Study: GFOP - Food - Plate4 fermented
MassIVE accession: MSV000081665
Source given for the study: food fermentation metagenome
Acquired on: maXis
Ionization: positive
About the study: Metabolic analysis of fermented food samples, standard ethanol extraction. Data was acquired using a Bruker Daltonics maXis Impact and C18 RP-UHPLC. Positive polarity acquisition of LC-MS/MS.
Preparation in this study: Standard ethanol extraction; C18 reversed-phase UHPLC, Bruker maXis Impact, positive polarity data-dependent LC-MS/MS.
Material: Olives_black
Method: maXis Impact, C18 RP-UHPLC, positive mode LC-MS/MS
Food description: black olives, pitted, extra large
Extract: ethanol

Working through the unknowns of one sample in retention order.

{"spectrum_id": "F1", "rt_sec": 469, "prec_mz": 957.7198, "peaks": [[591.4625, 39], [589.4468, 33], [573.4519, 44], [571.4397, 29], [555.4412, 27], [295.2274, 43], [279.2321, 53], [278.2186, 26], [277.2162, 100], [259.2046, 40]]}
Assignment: Unassigned.

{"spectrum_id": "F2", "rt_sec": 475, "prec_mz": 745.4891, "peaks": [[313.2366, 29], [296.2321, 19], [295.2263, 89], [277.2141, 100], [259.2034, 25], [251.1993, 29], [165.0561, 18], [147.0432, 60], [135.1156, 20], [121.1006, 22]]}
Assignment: Fragments with one fitting formula: 121.1006 C9H13+.

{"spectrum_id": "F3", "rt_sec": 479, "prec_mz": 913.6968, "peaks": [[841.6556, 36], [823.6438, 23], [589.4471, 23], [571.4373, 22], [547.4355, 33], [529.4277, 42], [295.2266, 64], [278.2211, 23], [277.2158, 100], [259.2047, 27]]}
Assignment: No confident match or formula.

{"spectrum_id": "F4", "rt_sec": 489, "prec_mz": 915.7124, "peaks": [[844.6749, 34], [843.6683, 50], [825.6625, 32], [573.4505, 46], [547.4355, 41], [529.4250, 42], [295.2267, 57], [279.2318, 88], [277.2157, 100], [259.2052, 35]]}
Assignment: Not annotated.

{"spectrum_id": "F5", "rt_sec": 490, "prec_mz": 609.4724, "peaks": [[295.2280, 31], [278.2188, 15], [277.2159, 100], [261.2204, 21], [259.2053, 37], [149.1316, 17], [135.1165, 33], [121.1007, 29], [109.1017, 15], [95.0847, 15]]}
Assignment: Ranked ion formulas (unconfirmed): C36H65O7+ 0.70. Top candidate: [M+H]+ of C36H64O7. Under C36H65O7+: fragment formulas: 295.2280 C18H31O3+, 277.2159 C18H29O2+, 261.2204 C18H29O+, 259.2053 C18H27O+, 149.1316 C11H17+, 135.1165 C10H15+, 121.1007 C9H13+, 109.1017 C8H13+, 95.0847 C7H11+.

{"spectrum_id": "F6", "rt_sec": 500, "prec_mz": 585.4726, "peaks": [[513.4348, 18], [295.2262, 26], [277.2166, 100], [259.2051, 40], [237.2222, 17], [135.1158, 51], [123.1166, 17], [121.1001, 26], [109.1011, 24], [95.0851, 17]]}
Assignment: Fragments with one fitting formula: 123.1166 C9H15+, 109.1011 C8H13+, 95.0851 C7H11+.

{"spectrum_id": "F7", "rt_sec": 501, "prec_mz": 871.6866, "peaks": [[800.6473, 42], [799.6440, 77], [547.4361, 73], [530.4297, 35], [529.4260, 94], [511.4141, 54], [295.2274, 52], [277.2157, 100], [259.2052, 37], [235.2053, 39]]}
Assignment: Not annotated.

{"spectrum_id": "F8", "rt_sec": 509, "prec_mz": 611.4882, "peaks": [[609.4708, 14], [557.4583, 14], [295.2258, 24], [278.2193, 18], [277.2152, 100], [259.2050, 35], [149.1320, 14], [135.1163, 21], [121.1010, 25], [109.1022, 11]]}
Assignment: Tentative composition C36H67O7+. Confidence 0.70.
Assigned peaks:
557.4583 C36H61O4+
295.2258 C18H31O3+
277.2152 C18H29O2+
259.2050 C18H27O+
149.1320 C11H17+
135.1163 C10H15+
121.1010 C9H13+

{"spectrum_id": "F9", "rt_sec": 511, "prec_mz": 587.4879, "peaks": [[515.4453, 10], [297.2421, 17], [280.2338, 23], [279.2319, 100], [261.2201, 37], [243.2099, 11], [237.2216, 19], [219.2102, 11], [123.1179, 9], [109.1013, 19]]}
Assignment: C34H67O7+; most likely C34H66O7 as [M+H]+. No structure assigned. Confidence 0.80.
Assigned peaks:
515.4453 C34H59O3+
297.2421 C18H33O3+
279.2319 C18H31O2+
261.2201 C18H29O+
243.2099 C18H27+
237.2216 C16H29O+
219.2102 C16H27+
109.1013 C8H13+

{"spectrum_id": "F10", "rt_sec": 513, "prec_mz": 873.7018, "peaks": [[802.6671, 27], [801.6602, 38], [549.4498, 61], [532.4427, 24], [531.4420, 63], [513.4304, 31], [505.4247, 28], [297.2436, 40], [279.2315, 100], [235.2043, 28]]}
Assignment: No annotation.

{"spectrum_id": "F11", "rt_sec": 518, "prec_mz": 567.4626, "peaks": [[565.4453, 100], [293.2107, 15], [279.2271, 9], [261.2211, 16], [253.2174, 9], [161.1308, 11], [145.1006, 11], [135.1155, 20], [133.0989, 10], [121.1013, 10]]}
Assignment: Fragments with one fitting formula: 145.1006 C11H13+, 121.1013 C9H13+.

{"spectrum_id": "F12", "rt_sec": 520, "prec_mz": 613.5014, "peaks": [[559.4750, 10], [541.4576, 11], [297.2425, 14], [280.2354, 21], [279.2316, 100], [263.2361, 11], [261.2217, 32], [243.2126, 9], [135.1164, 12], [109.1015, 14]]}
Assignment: Fragments with one fitting formula: 135.1164 C10H15+, 109.1015 C8H13+.

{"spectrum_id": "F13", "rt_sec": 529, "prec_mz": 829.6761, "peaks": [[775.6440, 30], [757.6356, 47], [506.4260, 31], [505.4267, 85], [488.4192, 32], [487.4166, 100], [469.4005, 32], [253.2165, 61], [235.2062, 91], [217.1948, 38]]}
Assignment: Losses from the precursor: 3 H2O to 775.6440.

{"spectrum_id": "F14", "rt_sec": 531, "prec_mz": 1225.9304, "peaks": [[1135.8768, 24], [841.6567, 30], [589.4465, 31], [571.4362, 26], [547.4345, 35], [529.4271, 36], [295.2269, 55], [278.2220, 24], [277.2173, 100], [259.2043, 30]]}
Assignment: Unknown.

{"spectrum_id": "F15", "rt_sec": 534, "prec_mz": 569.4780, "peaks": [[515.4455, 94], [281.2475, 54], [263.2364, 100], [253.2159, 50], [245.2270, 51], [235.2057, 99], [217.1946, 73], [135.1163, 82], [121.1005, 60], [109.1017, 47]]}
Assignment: Losses from the precursor: 3 H2O to 515.4455. Ranked ion formulas (unconfirmed): C34H65O6+ 0.73. Top candidate: [M+H]+ of C34H64O6. Under C34H65O6+: assigned ions: 515.4455 C34H59O3+, 281.2475 C18H33O2+, 263.2364 C18H31O+, 253.2159 C16H29O2+, 245.2270 C18H29+, 235.2057 C16H27O+, 217.1946 C16H25+, 135.1163 C10H15+, 121.1005 C9H13+, 109.1017 C8H13+.
